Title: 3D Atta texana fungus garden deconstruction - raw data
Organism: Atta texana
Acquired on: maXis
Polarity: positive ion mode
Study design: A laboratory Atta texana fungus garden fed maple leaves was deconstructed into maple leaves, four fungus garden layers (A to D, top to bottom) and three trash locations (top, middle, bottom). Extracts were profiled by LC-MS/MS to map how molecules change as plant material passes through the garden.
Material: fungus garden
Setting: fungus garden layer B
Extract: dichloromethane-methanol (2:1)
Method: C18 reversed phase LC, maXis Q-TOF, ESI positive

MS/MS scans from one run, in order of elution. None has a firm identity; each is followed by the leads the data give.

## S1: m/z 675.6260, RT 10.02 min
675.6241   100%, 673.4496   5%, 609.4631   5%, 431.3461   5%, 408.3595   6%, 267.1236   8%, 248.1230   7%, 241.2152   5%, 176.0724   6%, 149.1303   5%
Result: Tentative composition C42H84NaO4+. This ion alone may not settle the call.

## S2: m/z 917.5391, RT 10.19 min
917.5356   14% C55H73N4O8+ precursor, 692.3176   19% C42H46NO8+, 691.3163   26% C42H45NO8+•, 679.3113   14% C39H43N4O7+, 673.2968   11%, 639.2363   14%, 622.2409   27% C37H36NO8+, 621.2336   100% C35H33N4O7+, 593.2771   17% C35H37N4O5+, 561.2061   18%
Result: Ion C55H73N4O8+, likely [M+H]+ of C55H72N4O8; structure open. A better scan would help confirm this. Estimated probability 0.73.

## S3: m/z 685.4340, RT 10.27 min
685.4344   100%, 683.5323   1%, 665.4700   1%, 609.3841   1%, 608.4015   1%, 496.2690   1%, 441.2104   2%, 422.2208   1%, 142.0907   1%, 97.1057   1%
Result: Tentative composition C42H63NaO4P+. This ion alone may not settle the call.

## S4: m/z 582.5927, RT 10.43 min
538.5414   2%, 537.5368   6% C34H69N2O2+ (loss of C2H7N), 300.3083   6%, 299.3063   34% C18H39N2O+, 283.2838   18%, 282.2788   100% C18H36NO+, 281.2945   24% C18H37N2+
Result: Likely N-[2-(hexadecanoylamino)ethyl]octadecanamide, CCCCCCCCCCCCCCCCCC(=O)NCCNC(=O)CCCCCCCCCCCCCCC or a close isomer (C36H72N2O2, [M+NH4]+). Estimated probability 0.71.
Possible structures for C36H72N2O2 [M+NH4]+ (probability): N-[2-(hexadecanoylamino)ethyl]octadecanamide, CCCCCCCCCCCCCCCCCC(=O)NCCNC(=O)CCCCCCCCCCCCCCC: 0.71 | something else: 0.29

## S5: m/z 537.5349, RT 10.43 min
300.3077   3%, 299.3061   14% C18H39N2O+, 283.2825   18%, 282.2791   100% C18H36NO+, 281.2953   13% C18H37N2+
Result: Tentatively N-[2-(hexadecanoylamino)ethyl]hexadecanamide, CCCCCCCCCCCCCCCC(=O)NCCNC(=O)CCCCCCCCCCCCCCC or a related isomer (C34H68N2O2, [M+H]+). Estimated probability 0.68.
Possible structures for C34H68N2O2 [M+H]+ (probability): N-[2-(hexadecanoylamino)ethyl]hexadecanamide, CCCCCCCCCCCCCCCC(=O)NCCNC(=O)CCCCCCCCCCCCCCC: 0.68 | something else: 0.32

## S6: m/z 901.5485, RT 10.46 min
901.5421   42% C55H73N4O7+ precursor, 625.2633   63% C35H37N4O7+, 624.2493   53%, 623.2473   100% C35H35N4O7+, 622.2416   31% C35H34N4O7+•, 607.2570   44% C35H35N4O6+, 591.2654   19%, 565.2433   19% C33H33N4O5+, 564.2300   31%, 563.2285   65% C33H31N4O5+
Result: Tentative composition C55H73N4O7+. A better scan would help confirm this. Estimated probability 0.72.

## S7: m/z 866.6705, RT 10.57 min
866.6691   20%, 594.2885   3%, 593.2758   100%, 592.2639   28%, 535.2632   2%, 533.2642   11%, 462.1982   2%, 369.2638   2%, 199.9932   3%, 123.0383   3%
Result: Tentative composition C48H93NNaO10+. This ion alone may not settle the call. Much of the strong signal is not assigned to this ion.

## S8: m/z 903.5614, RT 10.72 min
903.5589   100% C55H75N4O7+ precursor, 886.5542   23%, 635.2852   23% C37H39N4O6+, 607.2829   32%, 606.2819   87% C38H40NO6+, 521.2524   35%, 520.2458   98%, 519.2383   34%, 492.2477   30% C28H34N3O5+, 460.2253   34%
Result: Ion C55H75N4O7+, likely [M+H]+ of C55H74N4O7; structure open. A better scan would help confirm this. Estimated probability 0.74.
